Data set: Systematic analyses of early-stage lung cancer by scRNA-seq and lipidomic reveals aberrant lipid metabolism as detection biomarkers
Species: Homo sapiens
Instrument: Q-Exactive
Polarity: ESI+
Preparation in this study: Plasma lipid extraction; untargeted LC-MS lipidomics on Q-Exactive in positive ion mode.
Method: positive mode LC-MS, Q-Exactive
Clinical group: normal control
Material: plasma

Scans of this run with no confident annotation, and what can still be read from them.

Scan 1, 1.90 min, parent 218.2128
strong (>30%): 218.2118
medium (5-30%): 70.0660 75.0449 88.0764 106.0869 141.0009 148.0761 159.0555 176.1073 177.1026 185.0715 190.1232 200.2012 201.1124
Likely formula C12H27NO2 ([M+H]+, ion C12H28NO2+).

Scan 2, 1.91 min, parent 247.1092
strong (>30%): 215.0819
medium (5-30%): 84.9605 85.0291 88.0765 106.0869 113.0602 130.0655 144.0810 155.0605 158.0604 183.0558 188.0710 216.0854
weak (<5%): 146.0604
Likely formula C13H14N2O3 ([M+H]+, ion C13H15N2O3+). (p = 0.74).
Peak assignments: 85.0291 C4H5O2+; 88.0765 C4H10NO+; 113.0602 C6H9O2+; 130.0655 C9H8N+; 144.0810 C10H10N+; 146.0604 C9H8NO+; 155.0605 C10H7N2+; 158.0604 C10H8NO+; 183.0558 C11H7N2O+; 188.0710 C11H10NO2+; 215.0819 C12H11N2O2+

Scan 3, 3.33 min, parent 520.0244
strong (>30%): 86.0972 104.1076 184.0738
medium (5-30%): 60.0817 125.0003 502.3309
Small ions: 104.1076 C5H14NO+, 86.0972 C5H12N+, 60.0817 C3H10N+. No formula scored well. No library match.

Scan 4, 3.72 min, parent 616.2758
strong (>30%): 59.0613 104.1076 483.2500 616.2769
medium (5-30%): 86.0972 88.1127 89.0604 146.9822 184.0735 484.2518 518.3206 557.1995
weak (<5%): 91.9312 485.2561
Small ions: 104.1076 C5H14NO+, 89.0604 C4H9O2+, 88.1127 C5H14N+, 86.0972 C5H12N+, 59.0613 C2H7N2+. No formula scored well. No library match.

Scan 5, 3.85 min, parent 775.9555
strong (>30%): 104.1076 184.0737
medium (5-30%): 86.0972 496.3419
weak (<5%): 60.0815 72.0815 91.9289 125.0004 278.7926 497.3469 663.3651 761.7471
Small ions: 104.1076 C5H14NO+, 86.0972 C5H12N+. No formula scored well. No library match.

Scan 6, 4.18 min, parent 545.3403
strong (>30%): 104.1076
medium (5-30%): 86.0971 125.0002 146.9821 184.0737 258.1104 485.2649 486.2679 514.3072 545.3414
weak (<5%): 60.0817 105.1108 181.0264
Small ions: 104.1076 C5H14NO+, 86.0971 C5H12N+. No formula scored well. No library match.

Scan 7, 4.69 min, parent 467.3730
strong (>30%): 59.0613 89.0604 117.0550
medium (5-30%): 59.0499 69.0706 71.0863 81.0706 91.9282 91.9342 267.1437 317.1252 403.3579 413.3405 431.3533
Precursor loses 2 H2O to 431.3533, CH2O2 + H2O to 403.3579. Small ions: 117.0550 C5H9O3+, 89.0604 C4H9O2+, 81.0706 C6H9+, 71.0863 C5H11+, 69.0706 C5H9+, 59.0613 C2H7N2+, 59.0499 C3H7O+. No formula scored well. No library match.

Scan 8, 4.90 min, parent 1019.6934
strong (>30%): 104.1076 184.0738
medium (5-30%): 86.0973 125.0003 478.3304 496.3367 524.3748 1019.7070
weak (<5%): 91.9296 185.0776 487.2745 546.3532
Small ions: 104.1076 C5H14NO+, 86.0973 C5H12N+. No formula scored well. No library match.

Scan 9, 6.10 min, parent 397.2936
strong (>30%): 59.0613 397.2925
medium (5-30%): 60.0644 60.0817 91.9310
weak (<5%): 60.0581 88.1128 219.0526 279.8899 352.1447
Small ions: 60.0817 C3H10N+, 59.0613 C2H7N2+. No formula scored well. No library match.

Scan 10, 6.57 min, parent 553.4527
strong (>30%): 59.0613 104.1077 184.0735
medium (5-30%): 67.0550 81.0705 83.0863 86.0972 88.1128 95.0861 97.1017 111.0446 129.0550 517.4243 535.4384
Small ions: 104.1077 C5H14NO+, 97.1017 C7H13+, 95.0861 C7H11+, 88.1128 C5H14N+, 86.0972 C5H12N+, 83.0863 C6H11+, 81.0705 C6H9+, 67.0550 C5H7+, 59.0613 C2H7N2+. No formula scored well. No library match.

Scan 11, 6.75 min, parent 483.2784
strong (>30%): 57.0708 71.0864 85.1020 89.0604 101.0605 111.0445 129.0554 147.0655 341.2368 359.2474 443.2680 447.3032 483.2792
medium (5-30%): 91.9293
Precursor loses HCl to 447.3032. Small ions: 89.0604 C4H9O2+, 85.1020 C6H13+, 71.0864 C5H11+, 57.0708 C4H9+. No formula scored well. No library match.

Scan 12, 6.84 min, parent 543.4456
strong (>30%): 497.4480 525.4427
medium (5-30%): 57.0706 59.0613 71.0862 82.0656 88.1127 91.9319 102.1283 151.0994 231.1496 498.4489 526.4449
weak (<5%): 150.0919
Small ions: 102.1283 C6H16N+, 88.1127 C5H14N+, 82.0656 C5H8N+, 71.0862 C5H11+, 59.0613 C2H7N2+, 57.0706 C4H9+. No formula scored well. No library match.

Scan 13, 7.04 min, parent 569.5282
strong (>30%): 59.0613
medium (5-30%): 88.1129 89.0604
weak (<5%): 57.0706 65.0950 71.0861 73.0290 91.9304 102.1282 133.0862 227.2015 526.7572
Best ion formula, uncertain: C34H69N2O4+. This ion alone may not settle the call. (p = 0.70).
Peak assignments: 59.0613 C2H7N2+; 71.0861 C5H11+; 88.1129 C5H14N+

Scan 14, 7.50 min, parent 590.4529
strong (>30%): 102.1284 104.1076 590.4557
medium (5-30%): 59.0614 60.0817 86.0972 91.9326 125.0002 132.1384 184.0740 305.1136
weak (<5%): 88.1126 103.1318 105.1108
Probably LPC O-24:2, C32H64NO6P, as [M+H]+. (p = 0.81).
Peak assignments: 60.0817 C3H10N+; 86.0972 C5H12N+; 88.1126 C5H14N+; 102.1284 C6H16N+; 104.1076 C5H14NO+; 125.0002 C2H6O4P+; 132.1384 C7H18NO+; 590.4557 precursor

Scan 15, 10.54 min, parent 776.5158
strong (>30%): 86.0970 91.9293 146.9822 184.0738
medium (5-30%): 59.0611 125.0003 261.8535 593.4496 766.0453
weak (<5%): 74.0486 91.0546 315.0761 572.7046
Best ion formula, uncertain: C42H76NNaO8P+. A better scan would help confirm this. (p = 0.79).
Peak assignments: 86.0970 C5H12N+; 91.0546 C7H7+; 146.9822 C2H5NaO4P+

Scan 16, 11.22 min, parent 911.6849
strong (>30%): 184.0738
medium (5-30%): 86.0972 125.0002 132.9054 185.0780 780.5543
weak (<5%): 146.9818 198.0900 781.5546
Probably PS O-45:5, C51H92NO9P, as [M+NH4]+. (p = 0.73).
Peak assignments: 86.0972 C5H12N+; 780.5543 C44H79NO8P+

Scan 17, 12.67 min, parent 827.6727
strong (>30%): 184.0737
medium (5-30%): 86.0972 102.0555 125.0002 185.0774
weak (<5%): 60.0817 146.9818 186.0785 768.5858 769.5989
Small ions: 102.0555 C4H8NO2+, 86.0972 C5H12N+. No formula scored well. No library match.

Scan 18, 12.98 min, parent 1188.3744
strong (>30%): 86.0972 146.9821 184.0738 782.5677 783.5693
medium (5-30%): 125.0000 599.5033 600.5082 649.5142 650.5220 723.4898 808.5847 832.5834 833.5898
Small ions: 86.0972 C5H12N+. No formula scored well. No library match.

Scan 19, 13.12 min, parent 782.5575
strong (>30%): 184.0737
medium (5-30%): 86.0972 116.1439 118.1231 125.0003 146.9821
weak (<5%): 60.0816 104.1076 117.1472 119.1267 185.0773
Small ions: 118.1231 C6H16NO+, 116.1439 C7H18N+, 86.0972 C5H12N+. No formula scored well. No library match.

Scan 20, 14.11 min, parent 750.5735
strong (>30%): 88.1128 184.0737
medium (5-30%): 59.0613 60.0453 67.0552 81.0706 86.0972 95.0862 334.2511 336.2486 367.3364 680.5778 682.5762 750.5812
Small ions: 95.0862 C7H11+, 88.1128 C5H14N+, 86.0972 C5H12N+, 81.0706 C6H9+, 67.0552 C5H7+, 60.0453 C2H6NO+, 59.0613 C2H7N2+. No formula scored well. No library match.

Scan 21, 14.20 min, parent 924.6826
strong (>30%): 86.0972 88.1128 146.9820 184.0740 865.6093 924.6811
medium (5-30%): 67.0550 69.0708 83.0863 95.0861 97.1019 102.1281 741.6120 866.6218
Probably PC O-46:7, C54H96NO7P, as [M+Na]+. This ion alone may not settle the call. (p = 0.80).
Peak assignments: 67.0550 C5H7+; 69.0708 C5H9+; 83.0863 C6H11+; 86.0972 C5H12N+; 88.1128 C5H14N+; 95.0861 C7H11+; 97.1019 C7H13+; 102.1281 C6H16N+; 146.9820 C2H5NaO4P+; 865.6093 C51H87NaO7P+; 924.6811 precursor

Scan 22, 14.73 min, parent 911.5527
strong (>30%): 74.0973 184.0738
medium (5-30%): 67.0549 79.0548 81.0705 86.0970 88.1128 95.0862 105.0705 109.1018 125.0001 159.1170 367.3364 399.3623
Small ions: 109.1018 C8H13+, 105.0705 C8H9+, 95.0862 C7H11+, 88.1128 C5H14N+, 86.0970 C5H12N+, 81.0705 C6H9+, 79.0548 C6H7+, 74.0973 C4H12N+, 67.0549 C5H7+. No formula scored well. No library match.

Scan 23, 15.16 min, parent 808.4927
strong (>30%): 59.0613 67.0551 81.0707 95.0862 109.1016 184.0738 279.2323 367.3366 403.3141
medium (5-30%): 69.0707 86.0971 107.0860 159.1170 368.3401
Small ions: 109.1016 C8H13+, 107.0860 C8H11+, 95.0862 C7H11+, 86.0971 C5H12N+, 81.0707 C6H9+, 69.0707 C5H9+, 67.0551 C5H7+, 59.0613 C2H7N2+. No formula scored well. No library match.

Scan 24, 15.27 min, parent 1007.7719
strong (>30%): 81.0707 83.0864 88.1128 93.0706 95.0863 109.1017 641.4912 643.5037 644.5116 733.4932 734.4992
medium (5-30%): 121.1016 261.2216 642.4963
Small ions: 121.1016 C9H13+, 109.1017 C8H13+, 95.0863 C7H11+, 93.0706 C7H9+, 88.1128 C5H14N+, 83.0864 C6H11+, 81.0707 C6H9+. No formula scored well. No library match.

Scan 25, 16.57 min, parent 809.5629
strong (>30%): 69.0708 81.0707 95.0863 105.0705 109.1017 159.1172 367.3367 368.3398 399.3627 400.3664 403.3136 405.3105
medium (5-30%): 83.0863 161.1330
Small ions: 161.1330 C12H17+, 109.1017 C8H13+, 105.0705 C8H9+, 95.0863 C7H11+, 83.0863 C6H11+, 81.0707 C6H9+, 69.0708 C5H9+. No formula scored well. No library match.

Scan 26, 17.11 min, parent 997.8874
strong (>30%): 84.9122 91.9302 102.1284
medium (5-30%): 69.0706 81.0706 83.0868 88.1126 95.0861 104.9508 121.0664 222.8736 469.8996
Best ion formula, uncertain: C63H117N2O6+. This ion alone may not settle the call. Some main peaks are unassigned, so the spectrum may be mixed.

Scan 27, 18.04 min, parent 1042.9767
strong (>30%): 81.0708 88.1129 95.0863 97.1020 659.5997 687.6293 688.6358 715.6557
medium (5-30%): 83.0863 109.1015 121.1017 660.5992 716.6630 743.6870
Best ion formula, uncertain: C65H129NNaO6+. This ion alone may not settle the call. (p = 0.71).
Peak assignments: 81.0708 C6H9+; 83.0863 C6H11+; 88.1129 C5H14N+; 95.0863 C7H11+; 97.1020 C7H13+; 109.1015 C8H13+; 121.1017 C9H13+; 659.5997 C41H80NaO4+; 660.5992 C40H79NNaO4+; 687.6293 C43H84NaO4+

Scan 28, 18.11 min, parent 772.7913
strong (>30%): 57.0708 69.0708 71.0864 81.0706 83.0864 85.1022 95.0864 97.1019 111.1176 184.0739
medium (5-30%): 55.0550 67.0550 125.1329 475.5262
Small ions: 125.1329 C9H17+, 111.1176 C8H15+, 97.1019 C7H13+, 95.0864 C7H11+, 85.1022 C6H13+, 83.0864 C6H11+, 81.0706 C6H9+, 71.0864 C5H11+, 69.0708 C5H9+, 67.0550 C5H7+, 57.0708 C4H9+, 55.0550 C4H7+. No formula scored well. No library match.
